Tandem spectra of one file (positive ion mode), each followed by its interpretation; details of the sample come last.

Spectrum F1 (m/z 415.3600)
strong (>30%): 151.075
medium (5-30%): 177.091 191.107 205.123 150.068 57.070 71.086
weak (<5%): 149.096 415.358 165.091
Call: Small ions: 71.086 C5H11+, 57.070 C4H9+. Tentative formulas, best first: C25H51O2S+, score 0.22. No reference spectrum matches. Retention 6.7 min.

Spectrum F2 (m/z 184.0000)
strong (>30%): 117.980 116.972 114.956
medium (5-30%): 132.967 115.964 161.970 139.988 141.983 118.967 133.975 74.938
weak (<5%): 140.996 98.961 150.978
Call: Reads as inorganic or metal-containing ion. Confidence 0.80. Retention 6.7 min.

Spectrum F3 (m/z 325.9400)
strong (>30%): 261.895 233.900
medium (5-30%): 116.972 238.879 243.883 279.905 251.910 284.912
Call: Reads as inorganic or metal-containing ion. Confidence 0.80. Retention 6.8 min.

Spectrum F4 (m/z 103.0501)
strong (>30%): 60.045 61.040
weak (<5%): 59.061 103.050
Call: [M+H]+ of C3H6N2O2, probably Acetylurea, CC(=O)NC(N)=O. Confidence 0.80. Retention 6.8 min.
Annotated peaks: 103.050 = C3H7N2O2+ precursor | 60.045 = C2H6NO+ | 59.061 = C2H7N2+
Structure candidates for C3H6N2O2 [M+H]+, most likely first: Acetylurea, CC(=O)NC(N)=O: 0.80 | not listed: 0.20

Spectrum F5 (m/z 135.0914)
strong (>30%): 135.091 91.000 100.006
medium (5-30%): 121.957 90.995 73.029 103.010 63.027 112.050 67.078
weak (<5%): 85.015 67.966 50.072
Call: No confident formula. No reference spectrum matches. Retention 6.8 min.

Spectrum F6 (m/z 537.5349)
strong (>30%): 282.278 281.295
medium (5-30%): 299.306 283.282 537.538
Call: [M+H]+ of C34H68N2O2; a weak lead is N-[2-(hexadecanoylamino)ethyl]hexadecanamide, CCCCCCCCCCCCCCCC(=O)NCCNC(=O)CCCCCCCCCCCCCCC or something close to it. Class: Fatty Acyls. Confidence 0.68. Retention 6.8 min.
Annotated peaks: 537.538 = C34H69N2O2+ precursor | 299.306 = C18H39N2O+ | 282.278 = C18H36NO+ | 281.295 = C18H37N2+
Structure candidates for C34H68N2O2 [M+H]+, most likely first: N-[2-(hexadecanoylamino)ethyl]hexadecanamide, CCCCCCCCCCCCCCCC(=O)NCCNC(=O)CCCCCCCCCCCCCCC: 0.68 | not listed: 0.32

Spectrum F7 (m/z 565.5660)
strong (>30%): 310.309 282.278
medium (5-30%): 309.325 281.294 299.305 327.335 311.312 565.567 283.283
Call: Likely N-[2-(hexadecanoylamino)ethyl]octadecanamide, CCCCCCCCCCCCCCCCCC(=O)NCCNC(=O)CCCCCCCCCCCCCCC or a close isomer (C36H72N2O2, [M+H]+). Confidence 0.73. Retention 6.8 min.
Annotated peaks: 565.567 = C36H73N2O2+ precursor | 310.309 = C20H40NO+ | 309.325 = C20H41N2+ | 299.305 = C18H39N2O+ | 282.278 = C18H36NO+ | 281.294 = C18H37N2+
Structure candidates for C36H72N2O2 [M+H]+, most likely first: N-[2-(hexadecanoylamino)ethyl]octadecanamide, CCCCCCCCCCCCCCCCCC(=O)NCCNC(=O)CCCCCCCCCCCCCCC: 0.73 | not listed: 0.27

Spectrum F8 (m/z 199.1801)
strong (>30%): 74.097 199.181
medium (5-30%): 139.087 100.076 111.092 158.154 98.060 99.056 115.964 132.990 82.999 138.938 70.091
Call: C11H23N2O+; most likely C11H22N2O as [M+H]+. No structure assigned. Confidence 0.80. Retention 6.9 min.
Annotated peaks: 199.181 = C11H23N2O+ precursor | 158.154 = C9H20NO+ | 111.092 = C6H11N2+ | 100.076 = C5H10NO+ | 99.056 = C4H7N2O+ | 98.060 = C5H8NO+ | 74.097 = C4H12N+
Structure candidates for C11H22N2O [M+H]+, most likely first: 3-cyclohexyl-1,1-diethylurea, CCN(CC)C(=O)NC1CCCCC1: 0.36 | not listed: 0.64

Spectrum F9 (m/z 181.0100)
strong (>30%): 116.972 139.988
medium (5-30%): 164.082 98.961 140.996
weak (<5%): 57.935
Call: Reads as inorganic or metal-containing ion. A better scan would help confirm this. Confidence 0.78. Retention 6.9 min.

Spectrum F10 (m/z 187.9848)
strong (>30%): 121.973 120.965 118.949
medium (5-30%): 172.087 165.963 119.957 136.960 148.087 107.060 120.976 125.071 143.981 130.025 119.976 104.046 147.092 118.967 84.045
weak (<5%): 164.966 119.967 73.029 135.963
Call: Reads as inorganic or metal-containing ion. Confidence 0.80. Retention 6.9 min.

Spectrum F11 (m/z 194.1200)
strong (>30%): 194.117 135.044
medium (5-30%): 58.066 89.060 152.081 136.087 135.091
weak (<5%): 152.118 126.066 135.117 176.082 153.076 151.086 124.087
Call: C11H16NO2+; most likely C11H15NO2 as [M+H]+. No structure assigned. Confidence 0.88. Retention 6.9 min.
Annotated peaks: 194.117 = C11H16NO2+ precursor | 135.117 = C10H15+ | 135.044 = C8H7O2+ | 58.066 = C3H8N+

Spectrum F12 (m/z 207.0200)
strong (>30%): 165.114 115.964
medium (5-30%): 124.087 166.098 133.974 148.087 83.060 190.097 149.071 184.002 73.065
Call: No confident formula. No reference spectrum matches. Retention 6.9 min.

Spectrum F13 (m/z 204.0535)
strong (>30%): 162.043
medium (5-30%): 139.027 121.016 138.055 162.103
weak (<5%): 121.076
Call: C8H11KN3O+; most likely C8H11N3O as [M+K]+. No structure assigned. This ion alone may not settle the call. Confidence 0.75. Retention 7.0 min.
Annotated peaks: 162.043 = C6H9KN3+ | 139.027 = C4H8KN2O+ | 121.076 = C7H9N2+ | 121.016 = C4H6KN2+

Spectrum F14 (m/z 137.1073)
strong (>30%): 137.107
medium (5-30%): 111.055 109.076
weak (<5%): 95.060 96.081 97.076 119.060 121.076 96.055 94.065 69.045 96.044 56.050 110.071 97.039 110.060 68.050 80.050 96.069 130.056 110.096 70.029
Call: Ion formula C8H13N2+; adduct and structure open. Confidence 1.00. Retention 7.0 min.
Annotated peaks: 137.107 = C8H13N2+ precursor | 121.076 = C7H9N2+ | 110.096 = C7H12N+ | 109.076 = C6H9N2+ | 97.076 = C5H9N2+ | 96.081 = C6H10N+ | 95.060 = C5H7N2+ | 94.065 = C6H8N+ | 80.050 = C5H6N+ | 69.045 = C3H5N2+ | 68.050 = C4H6N+ | 56.050 = C3H6N+

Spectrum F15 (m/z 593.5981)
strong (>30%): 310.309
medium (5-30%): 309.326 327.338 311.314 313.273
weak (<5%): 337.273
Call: Likely CCCCCCCCCCCCCCCCCC(=O)NCCNC(=O)CCCCCCCCCCCCCCCCC or a close isomer (C38H76N2O2, [M+H]+). Class: Fatty Acyls. Confidence 0.74. Retention 7.0 min.
Annotated peaks: 327.338 = C20H43N2O+ | 310.309 = C20H40NO+ | 309.326 = C20H41N2+
Structure candidates for C38H76N2O2 [M+H]+, most likely first: CCCCCCCCCCCCCCCCCC(=O)NCCNC(=O)CCCCCCCCCCCCCCCCC: 0.74 | not listed: 0.26

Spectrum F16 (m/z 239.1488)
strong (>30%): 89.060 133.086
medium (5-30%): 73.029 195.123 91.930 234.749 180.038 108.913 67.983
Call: [M+H]+ of C10H22O6, probably pentaethylene glycol, OCCOCCOCCOCCOCCO. Confidence 0.85. Retention 7.0 min.
Annotated peaks: 195.123 = C8H19O5+ | 133.086 = C6H13O3+ from *CCOCCOCCO | 89.060 = C4H9O2+ from *CCOCCO | 73.029 = C3H5O2+
Structure candidates for C10H22O6 [M+H]+, most likely first: pentaethylene glycol, OCCOCCOCCOCCOCCO: 0.85 | not listed: 0.15

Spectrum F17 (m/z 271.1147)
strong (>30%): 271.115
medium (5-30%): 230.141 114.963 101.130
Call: Reads as inorganic or metal-containing ion. A better scan would help confirm this. Confidence 0.78. Retention 7.0 min.

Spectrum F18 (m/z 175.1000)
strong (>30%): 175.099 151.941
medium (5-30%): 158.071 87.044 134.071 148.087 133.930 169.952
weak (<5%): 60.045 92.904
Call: No confident formula. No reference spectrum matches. Retention 7.0 min.

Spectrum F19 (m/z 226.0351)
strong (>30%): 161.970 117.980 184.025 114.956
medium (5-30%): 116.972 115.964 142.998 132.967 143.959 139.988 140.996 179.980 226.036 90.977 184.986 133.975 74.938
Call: Reads as inorganic or metal-containing ion. Confidence 0.80. Retention 7.0 min.

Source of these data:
Source given for the study: environmental samples
Instrument: Q Exactive
Preparation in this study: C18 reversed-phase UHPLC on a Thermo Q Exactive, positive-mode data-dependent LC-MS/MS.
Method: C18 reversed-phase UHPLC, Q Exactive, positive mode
Project: EMP 500 Metabolomics
MassIVE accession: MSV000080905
